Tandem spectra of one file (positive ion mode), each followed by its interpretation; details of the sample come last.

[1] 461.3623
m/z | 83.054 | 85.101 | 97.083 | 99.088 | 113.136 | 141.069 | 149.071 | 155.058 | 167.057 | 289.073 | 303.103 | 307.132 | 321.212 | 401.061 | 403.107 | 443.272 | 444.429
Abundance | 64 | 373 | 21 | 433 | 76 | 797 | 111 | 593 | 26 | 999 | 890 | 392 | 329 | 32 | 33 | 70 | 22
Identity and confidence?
Composition C29H49O4+; not identified further. This scan alone may not settle the call. Some main peaks are unassigned, so the spectrum may be mixed. RT = 23.8 min

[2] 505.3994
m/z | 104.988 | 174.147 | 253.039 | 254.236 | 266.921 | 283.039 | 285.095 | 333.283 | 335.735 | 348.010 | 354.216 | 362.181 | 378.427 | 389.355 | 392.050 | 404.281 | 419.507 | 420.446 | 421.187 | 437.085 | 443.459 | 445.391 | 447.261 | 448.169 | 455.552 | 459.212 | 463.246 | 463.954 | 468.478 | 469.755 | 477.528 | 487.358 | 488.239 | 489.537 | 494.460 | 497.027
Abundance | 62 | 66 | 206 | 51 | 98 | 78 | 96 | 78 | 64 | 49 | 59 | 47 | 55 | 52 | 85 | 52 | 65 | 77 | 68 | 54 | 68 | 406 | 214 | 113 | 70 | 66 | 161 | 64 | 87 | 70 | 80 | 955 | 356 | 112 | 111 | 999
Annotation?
Ion formula probably C30H53N2O4+. This scan alone may not settle the call. RT = 23.7 min

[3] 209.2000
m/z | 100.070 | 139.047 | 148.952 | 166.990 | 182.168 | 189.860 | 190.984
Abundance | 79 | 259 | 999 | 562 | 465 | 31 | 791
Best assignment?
Ion formula probably C13H25N2+. This scan alone may not settle the call. Some main peaks are unassigned, so the spectrum may be mixed. RT = 24.0 min

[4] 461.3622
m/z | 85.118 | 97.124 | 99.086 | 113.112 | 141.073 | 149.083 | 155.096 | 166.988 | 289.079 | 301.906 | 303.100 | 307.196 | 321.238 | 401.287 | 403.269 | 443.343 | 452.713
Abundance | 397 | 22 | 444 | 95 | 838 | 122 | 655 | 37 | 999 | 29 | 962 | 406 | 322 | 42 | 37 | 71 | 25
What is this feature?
Composition C29H49O4+; not identified further. This scan alone may not settle the call. Some main peaks are unassigned, so the spectrum may be mixed. RT = 24.2 min

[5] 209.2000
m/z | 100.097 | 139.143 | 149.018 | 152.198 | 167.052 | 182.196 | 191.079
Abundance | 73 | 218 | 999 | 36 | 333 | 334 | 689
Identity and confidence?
Ion formula probably C13H25N2+. This scan alone may not settle the call. Some main peaks are unassigned, so the spectrum may be mixed. RT = 23.2 min

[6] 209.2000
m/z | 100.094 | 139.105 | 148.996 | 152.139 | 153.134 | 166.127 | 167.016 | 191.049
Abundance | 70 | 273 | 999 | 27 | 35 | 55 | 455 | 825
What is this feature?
Composition C13H25N2+; not identified further. This scan alone may not settle the call. Some main peaks are unassigned, so the spectrum may be mixed. RT = 24.2 min

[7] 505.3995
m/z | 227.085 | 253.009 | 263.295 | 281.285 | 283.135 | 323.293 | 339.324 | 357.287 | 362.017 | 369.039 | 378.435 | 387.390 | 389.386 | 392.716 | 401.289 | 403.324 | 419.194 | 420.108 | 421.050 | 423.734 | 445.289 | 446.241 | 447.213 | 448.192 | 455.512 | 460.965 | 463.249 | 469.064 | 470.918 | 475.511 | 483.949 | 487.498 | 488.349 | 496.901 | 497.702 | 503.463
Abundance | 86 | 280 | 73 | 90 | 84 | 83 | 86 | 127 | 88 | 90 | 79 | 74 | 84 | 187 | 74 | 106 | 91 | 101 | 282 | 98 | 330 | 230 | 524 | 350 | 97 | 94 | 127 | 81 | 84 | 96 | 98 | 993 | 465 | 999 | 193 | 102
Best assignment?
Ion formula probably C30H53N2O4+. This scan alone may not settle the call. RT = 24.0 min

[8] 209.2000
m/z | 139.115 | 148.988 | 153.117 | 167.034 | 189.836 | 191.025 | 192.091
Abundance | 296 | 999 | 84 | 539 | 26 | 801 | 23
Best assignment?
Ion formula probably C13H25N2+. This scan alone may not settle the call. Some main peaks are unassigned, so the spectrum may be mixed. RT = 24.5 min

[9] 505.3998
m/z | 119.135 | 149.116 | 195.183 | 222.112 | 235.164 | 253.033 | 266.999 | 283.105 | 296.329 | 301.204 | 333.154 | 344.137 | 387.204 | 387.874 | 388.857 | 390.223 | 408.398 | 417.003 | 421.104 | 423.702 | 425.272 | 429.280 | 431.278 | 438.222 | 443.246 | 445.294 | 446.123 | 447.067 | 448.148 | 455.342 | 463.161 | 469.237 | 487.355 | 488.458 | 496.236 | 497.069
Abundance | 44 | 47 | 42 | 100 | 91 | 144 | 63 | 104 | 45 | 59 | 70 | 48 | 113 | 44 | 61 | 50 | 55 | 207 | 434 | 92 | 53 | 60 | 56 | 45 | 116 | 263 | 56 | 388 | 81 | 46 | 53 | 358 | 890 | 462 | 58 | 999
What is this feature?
Ion formula probably C30H53N2O4+. This scan alone may not settle the call. Some main peaks are unassigned, so the spectrum may be mixed. RT = 23.3 min

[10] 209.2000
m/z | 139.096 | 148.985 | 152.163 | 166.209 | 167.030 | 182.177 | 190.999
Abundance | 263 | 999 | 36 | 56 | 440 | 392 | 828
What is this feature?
Ion formula probably C13H25N2+. This scan alone may not settle the call. Some main peaks are unassigned, so the spectrum may be mixed. RT = 23.6 min

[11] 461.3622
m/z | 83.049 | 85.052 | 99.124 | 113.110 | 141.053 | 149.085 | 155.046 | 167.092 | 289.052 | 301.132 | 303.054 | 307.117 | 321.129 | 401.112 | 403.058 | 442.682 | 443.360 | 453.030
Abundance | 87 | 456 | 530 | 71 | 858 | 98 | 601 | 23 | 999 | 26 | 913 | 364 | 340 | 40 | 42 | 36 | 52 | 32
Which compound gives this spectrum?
Composition C29H49O4+; not identified further. This scan alone may not settle the call. Some main peaks are unassigned, so the spectrum may be mixed. RT = 24.4 min

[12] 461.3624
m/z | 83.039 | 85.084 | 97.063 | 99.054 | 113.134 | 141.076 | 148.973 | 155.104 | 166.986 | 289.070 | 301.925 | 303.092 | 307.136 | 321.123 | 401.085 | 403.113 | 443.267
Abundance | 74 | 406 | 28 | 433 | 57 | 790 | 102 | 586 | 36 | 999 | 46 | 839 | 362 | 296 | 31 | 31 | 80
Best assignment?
Composition C29H49O4+; not identified further. This scan alone may not settle the call. Some main peaks are unassigned, so the spectrum may be mixed. RT = 23.3 min

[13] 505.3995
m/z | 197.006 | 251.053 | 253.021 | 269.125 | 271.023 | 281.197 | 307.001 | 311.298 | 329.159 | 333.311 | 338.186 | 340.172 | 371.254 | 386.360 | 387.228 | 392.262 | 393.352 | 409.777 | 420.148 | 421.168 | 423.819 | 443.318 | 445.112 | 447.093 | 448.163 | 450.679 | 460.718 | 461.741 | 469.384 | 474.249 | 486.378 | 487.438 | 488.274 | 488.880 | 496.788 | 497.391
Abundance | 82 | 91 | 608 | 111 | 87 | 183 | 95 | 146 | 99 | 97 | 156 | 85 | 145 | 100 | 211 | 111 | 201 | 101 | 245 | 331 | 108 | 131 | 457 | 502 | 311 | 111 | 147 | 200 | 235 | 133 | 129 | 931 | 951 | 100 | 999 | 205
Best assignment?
Ion formula probably C30H53N2O4+. This scan alone may not settle the call. Some main peaks are unassigned, so the spectrum may be mixed. RT = 24.2 min

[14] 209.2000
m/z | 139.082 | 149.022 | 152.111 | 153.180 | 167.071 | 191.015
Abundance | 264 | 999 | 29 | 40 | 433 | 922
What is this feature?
Composition C13H25N2+; not identified further. This scan alone may not settle the call. Some main peaks are unassigned, so the spectrum may be mixed. RT = 23.4 min

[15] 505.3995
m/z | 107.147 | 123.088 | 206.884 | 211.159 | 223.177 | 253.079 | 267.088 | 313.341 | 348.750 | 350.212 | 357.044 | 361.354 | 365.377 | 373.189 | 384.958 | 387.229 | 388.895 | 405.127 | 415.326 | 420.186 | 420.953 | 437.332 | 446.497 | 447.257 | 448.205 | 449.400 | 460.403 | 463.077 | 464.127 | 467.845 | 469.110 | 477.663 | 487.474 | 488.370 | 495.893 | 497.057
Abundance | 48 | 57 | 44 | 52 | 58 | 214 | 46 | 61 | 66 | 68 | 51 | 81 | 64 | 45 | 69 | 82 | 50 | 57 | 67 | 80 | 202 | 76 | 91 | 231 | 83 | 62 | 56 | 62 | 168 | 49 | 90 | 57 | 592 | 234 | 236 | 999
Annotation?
Ion formula probably C30H53N2O4+. This scan alone may not settle the call. RT = 23.5 min

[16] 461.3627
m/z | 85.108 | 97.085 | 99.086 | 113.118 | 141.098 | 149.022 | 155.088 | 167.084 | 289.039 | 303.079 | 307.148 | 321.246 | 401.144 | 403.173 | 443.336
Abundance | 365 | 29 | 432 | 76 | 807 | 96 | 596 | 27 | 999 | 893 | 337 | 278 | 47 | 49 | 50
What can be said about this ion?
Composition C29H49O4+; not identified further. This scan alone may not settle the call. Some main peaks are unassigned, so the spectrum may be mixed. RT = 23.4 min

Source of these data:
Instrument: LTQ Velos ETD
This injection: run type: blank; method: lipidomics LC-MS/MS positive mode
Title: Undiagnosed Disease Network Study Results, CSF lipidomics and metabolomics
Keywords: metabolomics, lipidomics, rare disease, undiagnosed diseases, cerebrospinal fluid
